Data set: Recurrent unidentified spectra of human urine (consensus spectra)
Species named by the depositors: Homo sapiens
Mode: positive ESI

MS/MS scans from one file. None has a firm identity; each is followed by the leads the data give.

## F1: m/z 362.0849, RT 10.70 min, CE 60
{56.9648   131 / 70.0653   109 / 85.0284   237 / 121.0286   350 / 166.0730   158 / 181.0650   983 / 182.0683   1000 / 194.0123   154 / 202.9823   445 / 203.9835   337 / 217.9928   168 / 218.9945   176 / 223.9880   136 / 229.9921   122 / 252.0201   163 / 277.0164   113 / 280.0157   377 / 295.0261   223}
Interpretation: Ion formula probably C15H17NNaO8+. A better scan would help confirm this.

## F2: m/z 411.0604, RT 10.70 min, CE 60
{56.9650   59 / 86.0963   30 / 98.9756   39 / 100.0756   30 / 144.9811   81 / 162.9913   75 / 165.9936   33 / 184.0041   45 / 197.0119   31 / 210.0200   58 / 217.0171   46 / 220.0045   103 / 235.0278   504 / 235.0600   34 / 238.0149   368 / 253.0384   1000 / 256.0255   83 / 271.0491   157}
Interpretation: Reads as metal adduct ion.

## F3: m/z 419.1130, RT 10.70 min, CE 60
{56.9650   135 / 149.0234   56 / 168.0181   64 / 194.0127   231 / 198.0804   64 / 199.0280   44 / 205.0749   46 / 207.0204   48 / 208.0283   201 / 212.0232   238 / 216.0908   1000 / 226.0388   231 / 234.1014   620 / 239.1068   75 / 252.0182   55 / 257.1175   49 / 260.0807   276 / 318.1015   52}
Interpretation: Reads as calcium adduct ion (CaC18H23N2O7+).

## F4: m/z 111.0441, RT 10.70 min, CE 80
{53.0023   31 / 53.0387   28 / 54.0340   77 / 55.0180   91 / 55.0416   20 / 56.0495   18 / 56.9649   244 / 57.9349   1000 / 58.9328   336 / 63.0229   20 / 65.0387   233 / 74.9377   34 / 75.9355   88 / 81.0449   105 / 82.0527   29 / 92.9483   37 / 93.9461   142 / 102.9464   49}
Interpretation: Ion C6H7O2+, likely [M+H]+ of C6H6O2; structure open. Much of the strong signal is not assigned to this ion.

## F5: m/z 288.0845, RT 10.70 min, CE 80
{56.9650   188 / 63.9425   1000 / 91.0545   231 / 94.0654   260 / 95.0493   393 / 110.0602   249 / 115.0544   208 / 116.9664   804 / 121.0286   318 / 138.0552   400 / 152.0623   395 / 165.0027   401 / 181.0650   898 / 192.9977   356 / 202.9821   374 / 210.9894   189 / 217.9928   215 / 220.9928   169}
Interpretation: By mass alone: 138.0552 C7H8NO2+, 115.0544 C9H7+, 110.0602 C6H8NO+, 95.0493 C6H7O+, 94.0654 C6H8N+, 91.0545 C7H7+. Commonly read as 91.0545 (benzyl or tropylium), though other structures fit.

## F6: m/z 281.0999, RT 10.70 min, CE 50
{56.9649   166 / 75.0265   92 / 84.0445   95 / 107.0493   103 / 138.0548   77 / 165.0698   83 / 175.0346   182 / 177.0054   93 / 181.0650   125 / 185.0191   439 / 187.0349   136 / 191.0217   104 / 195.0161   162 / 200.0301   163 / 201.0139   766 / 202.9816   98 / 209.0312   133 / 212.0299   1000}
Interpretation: By mass alone: 138.0548 C7H8NO2+, 107.0493 C7H7O+, 84.0445 C4H6NO+.

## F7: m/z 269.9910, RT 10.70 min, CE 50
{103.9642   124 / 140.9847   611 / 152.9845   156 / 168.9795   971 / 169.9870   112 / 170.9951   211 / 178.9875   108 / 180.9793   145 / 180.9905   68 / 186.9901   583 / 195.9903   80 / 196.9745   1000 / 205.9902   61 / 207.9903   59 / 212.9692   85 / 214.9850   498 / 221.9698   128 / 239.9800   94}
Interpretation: Reads as inorganic or metal-containing ion.

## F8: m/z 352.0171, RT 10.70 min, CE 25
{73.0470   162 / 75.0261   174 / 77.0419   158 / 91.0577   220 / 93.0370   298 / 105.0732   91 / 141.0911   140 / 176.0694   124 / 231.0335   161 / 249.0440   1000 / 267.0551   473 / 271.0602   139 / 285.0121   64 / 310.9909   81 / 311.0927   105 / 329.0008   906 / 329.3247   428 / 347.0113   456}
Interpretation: By mass alone: 141.0911 C8H13O2+.

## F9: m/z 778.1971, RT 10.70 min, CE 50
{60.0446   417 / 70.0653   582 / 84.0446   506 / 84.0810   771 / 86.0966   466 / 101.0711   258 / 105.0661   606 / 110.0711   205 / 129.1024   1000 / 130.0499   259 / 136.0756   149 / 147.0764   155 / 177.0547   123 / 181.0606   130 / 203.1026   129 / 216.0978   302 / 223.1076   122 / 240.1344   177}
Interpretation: By mass alone: 147.0764 C5H11N2O3+, 136.0756 C8H10NO+, 130.0499 C5H8NO3+, 129.1024 C6H13N2O+, 110.0711 C5H8N3+, 105.0661 C3H9N2O2+, 101.0711 C4H9N2O+, 86.0966 C5H12N+, 84.0810 C5H10N+, 84.0446 C4H6NO+, 70.0653 C4H8N+, 60.0446 C2H6NO+. Commonly read as 110.0711 (histidine immonium), 86.0966 (leucine or isoleucine immonium), 84.0810 (lysine or pipecolate immonium), though other structures fit.

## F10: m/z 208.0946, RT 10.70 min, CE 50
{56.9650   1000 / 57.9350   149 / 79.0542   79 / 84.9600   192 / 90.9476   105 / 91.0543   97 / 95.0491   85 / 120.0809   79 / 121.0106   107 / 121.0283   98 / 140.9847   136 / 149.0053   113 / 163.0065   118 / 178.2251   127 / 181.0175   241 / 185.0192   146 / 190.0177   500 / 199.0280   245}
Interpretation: The ion is C9H15NNaO3+. This ion alone may not settle the call. Much of the strong signal is not assigned to this ion.

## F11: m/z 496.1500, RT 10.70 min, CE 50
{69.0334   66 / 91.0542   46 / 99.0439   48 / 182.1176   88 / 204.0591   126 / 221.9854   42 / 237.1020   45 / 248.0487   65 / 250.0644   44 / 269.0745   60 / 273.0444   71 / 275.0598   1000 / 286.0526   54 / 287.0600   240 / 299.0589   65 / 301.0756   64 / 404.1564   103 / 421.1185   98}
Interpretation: Ion formula probably C20H26N5O8S+.
Peaks: 421.1185 = C18H21N4O6S+ (C2H5NO2 lost); 404.1564 = C18H22N5O6+ (C2H4O2S lost); 301.0756 = C14H13N4O2S+; 299.0589 = C13H15O6S+; 287.0600 = C13H11N4O2S+; 273.0444 = C12H9N4O2S+; 269.0745 = C15H13N2OS+; 250.0644 = C11H12N3O2S+; 248.0487 = C11H10N3O2S+; 204.0591 = C10H10N3S+; 182.1176 = C10H16NO2+; 99.0439 = C5H7O2+; 91.0542 = C7H7+; 69.0334 = C4H5O+

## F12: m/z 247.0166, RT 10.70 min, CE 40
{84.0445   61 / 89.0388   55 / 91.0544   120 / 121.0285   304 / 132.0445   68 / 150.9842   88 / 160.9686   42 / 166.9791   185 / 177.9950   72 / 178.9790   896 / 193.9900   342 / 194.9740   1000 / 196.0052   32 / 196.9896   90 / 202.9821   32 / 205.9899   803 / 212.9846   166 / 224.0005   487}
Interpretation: Reads as metal adduct ion.

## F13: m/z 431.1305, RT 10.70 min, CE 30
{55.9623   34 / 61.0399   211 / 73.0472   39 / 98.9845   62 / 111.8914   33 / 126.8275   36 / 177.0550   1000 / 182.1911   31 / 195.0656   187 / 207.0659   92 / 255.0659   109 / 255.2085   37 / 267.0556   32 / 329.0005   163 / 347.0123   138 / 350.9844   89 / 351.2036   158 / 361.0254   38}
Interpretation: Tentative formulas, best first: C17H23N2O11+ (41% of fragment height).

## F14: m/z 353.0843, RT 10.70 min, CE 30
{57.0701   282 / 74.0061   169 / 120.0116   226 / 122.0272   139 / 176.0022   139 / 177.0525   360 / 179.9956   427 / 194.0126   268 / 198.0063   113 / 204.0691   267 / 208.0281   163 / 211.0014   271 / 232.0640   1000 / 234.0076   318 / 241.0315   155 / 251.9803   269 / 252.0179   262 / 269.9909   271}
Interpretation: Neutral losses: C6H8O6 to 177.0525. By mass alone: 57.0701 C4H9+.

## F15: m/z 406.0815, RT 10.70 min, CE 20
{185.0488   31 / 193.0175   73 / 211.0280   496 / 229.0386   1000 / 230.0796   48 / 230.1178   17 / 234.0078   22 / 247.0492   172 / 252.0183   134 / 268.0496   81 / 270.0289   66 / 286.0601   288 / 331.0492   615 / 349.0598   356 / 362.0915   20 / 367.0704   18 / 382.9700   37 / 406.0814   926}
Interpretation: Reads as calcium adduct ion (CaC17H20NO8+). A better scan would help confirm this.

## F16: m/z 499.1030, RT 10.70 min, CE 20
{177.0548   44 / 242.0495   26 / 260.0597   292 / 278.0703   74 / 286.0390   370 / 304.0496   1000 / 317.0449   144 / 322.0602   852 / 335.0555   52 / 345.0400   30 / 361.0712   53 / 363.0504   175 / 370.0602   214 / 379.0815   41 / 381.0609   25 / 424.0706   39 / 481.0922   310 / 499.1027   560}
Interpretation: Tentative formulas, best first: C20H23N2O11S+ (96% of fragment height). Neutral losses: H2O to 481.0922, C5H7NO3 to 370.0602.

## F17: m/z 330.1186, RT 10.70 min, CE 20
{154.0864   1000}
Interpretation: Ion formula probably C14H20NO8+. A better scan would help confirm this.
Peaks: 154.0864 = C8H12NO2+

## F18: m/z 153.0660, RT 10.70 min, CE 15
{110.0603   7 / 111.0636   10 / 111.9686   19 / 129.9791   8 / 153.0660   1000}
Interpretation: The ion is C7H9N2O2+.

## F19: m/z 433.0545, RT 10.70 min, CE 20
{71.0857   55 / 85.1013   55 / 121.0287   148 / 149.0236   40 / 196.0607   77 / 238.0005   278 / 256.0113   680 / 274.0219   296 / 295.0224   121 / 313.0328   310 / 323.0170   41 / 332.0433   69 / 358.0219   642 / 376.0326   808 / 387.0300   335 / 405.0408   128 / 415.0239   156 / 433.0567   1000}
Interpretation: Neutral losses: C2H5NO2 to 358.0219. By mass alone: 85.1013 C6H13+, 71.0857 C5H11+.

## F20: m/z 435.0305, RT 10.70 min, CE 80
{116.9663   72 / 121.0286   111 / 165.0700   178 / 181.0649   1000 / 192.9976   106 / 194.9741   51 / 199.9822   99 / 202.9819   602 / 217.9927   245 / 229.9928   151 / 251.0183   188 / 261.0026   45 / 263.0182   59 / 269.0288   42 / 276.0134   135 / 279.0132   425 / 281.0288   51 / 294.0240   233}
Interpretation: Tentative formulas, best first: C17H16BrN4O5+ (94% of fragment height).

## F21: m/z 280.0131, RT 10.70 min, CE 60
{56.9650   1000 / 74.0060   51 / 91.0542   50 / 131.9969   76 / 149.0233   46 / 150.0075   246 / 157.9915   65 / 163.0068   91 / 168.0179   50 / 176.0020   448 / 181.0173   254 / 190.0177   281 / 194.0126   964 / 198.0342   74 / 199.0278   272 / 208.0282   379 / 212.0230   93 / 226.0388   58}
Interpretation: Reads as calcium adduct ion (CaC10H10NO6+).

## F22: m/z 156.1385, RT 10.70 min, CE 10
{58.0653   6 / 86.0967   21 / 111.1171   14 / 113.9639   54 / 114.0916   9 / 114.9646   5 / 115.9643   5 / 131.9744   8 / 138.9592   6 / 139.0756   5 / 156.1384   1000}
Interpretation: The ion is C9H18NO+.

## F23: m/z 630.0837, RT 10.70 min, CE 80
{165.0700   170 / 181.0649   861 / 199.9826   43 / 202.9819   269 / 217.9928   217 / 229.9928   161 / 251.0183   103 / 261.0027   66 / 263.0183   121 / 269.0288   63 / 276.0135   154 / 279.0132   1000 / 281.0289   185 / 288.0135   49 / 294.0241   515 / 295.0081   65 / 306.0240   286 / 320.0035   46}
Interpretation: Tentative formulas, best first: C17H30NO20P2+ (100% of fragment height).

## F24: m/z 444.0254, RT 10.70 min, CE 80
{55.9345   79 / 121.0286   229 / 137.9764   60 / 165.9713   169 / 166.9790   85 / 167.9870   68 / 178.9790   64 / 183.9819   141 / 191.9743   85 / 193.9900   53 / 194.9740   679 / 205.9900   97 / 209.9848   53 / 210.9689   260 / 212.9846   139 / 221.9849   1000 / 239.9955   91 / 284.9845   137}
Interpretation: Reads as inorganic or metal-containing ion.

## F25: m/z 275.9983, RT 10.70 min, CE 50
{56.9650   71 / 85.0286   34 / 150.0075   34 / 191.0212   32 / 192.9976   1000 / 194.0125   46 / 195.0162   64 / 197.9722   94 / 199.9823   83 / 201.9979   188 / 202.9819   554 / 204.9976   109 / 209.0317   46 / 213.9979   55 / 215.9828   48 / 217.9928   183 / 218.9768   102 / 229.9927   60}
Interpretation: Ion formula probably C8H11BrN3O3+.
Peaks: 229.9927 = C7H9BrN3O+ (CH2O2 lost); 218.9768 = C6H8BrN2O2+ (C2H3NO lost); 217.9928 = C6H9BrN3O+ (C2H2O2 lost); 213.9979 = C7H9BrN3+ (CH2O3 lost); 204.9976 = C6H10BrN2O+ (C2HNO2 lost); 202.9819 = C6H8BrN2O+ (C2H3NO2 lost); 201.9979 = C6H9BrN3+ (C2H2O3 lost); 199.9823 = C6H7BrN3+ (C2H4O3 lost); 192.9976 = C5H10BrN2O+ (C3HNO2 lost)
